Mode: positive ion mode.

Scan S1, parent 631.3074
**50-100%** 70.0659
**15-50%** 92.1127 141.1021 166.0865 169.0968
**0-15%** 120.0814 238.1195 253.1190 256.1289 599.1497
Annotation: Small ions: 120.0814 C8H10N+, 70.0659 C4H8N+. Commonly read as 70.0659 (proline immonium), though other structures fit. Formula: undetermined. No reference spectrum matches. Retention time: 10.5 min.

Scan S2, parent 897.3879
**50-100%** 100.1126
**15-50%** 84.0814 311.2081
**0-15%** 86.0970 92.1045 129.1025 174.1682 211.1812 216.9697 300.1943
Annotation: Small ions: 100.1126 C6H14N+, 86.0970 C5H12N+, 84.0814 C5H10N+. Commonly read as 84.0814 (lysine or pipecolate immonium), though other structures fit. Formula: undetermined. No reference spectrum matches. Retention time: 11.2 min.

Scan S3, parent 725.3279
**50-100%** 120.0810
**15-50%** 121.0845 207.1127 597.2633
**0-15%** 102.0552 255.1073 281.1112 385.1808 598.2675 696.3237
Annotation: Small ions: 120.0810 C8H10N+, 102.0552 C4H8NO2+. Commonly read as 120.0810 (phenylalanine immonium), though other structures fit. Formula: undetermined. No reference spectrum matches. Retention time: 9.8 min.

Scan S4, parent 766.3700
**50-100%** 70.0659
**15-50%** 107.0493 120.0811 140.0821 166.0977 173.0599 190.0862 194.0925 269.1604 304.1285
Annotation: Small ions: 140.0821 C6H10N3O+, 120.0811 C8H10N+, 70.0659 C4H8N+. Commonly read as 120.0811 (phenylalanine immonium), 70.0659 (proline immonium), though other structures fit. Formula: undetermined. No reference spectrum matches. Retention time: 10.5 min.

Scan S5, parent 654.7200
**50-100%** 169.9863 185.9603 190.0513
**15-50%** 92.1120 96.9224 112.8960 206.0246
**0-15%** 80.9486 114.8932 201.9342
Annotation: Likely inorganic or metal-containing ion. Retention time: 3.0 min.

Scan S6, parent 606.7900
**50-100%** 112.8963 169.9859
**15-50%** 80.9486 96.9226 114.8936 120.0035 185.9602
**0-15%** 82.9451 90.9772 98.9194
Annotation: Likely inorganic or metal-containing ion. Retention time: 3.0 min.

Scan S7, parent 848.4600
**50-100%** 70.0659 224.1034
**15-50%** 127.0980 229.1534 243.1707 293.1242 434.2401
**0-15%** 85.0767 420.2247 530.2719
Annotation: Small ions: 127.0980 C5H11N4+, 85.0767 C4H9N2+, 70.0659 C4H8N+. Commonly read as 70.0659 (proline immonium), though other structures fit. Formula: undetermined. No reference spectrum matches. Retention time: 10.4 min.

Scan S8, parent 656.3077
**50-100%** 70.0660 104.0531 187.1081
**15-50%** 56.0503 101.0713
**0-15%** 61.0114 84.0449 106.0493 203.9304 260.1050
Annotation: Small ions: 101.0713 C4H9N2O+, 70.0660 C4H8N+, 56.0503 C3H6N+. Commonly read as 70.0660 (proline immonium), though other structures fit. Formula: undetermined. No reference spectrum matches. Retention time: 9.6 min.

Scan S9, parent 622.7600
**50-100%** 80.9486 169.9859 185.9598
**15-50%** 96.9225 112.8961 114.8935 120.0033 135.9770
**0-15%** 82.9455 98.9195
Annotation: Likely inorganic or metal-containing ion. Retention time: 3.0 min.

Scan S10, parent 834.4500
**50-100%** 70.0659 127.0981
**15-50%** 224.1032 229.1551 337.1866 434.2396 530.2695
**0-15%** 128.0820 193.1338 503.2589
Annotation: Small ions: 128.0820 C5H10N3O+, 127.0981 C5H11N4+, 70.0659 C4H8N+. Commonly read as 70.0659 (proline immonium), though other structures fit. Formula: undetermined. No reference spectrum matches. Retention time: 10.4 min.

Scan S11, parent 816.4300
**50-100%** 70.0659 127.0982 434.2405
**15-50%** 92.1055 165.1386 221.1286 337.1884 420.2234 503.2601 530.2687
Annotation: Small ions: 165.1386 C10H17N2+, 127.0982 C5H11N4+, 70.0659 C4H8N+. Commonly read as 70.0659 (proline immonium), though other structures fit. Formula: undetermined. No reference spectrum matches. Retention time: 11.0 min.

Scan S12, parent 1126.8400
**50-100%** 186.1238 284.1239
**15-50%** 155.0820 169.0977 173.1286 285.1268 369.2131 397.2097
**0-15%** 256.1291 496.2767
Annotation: Small ions: 169.0977 C8H13N2O2+, 155.0820 C7H11N2O2+. Formula: undetermined. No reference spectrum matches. Retention time: 10.7 min.

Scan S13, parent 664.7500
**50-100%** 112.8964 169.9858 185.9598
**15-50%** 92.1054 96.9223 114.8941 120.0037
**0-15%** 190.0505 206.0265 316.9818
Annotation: Likely inorganic or metal-containing ion. Retention time: 3.0 min.

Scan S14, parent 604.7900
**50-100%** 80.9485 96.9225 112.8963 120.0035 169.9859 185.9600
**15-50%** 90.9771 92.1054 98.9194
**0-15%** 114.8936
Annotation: Likely inorganic or metal-containing ion. Retention time: 3.0 min.

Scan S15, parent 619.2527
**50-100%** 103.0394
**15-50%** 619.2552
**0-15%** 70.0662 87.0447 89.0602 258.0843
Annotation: Small ions: 103.0394 C4H7O3+, 89.0602 C4H9O2+, 87.0447 C4H7O2+. Ranked ion formulas (unconfirmed): C27H43N2O12S+ (score 0.25, explains 91%). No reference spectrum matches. Retention time: 10.3 min.

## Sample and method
Organism: Theonella swinhoei
Acquired on: Q Exactive
Preparation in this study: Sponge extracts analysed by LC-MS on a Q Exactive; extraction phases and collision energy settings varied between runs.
Run details: material: sponge tissue
Data set: Theonella swinhoei (white chemotype)
Repository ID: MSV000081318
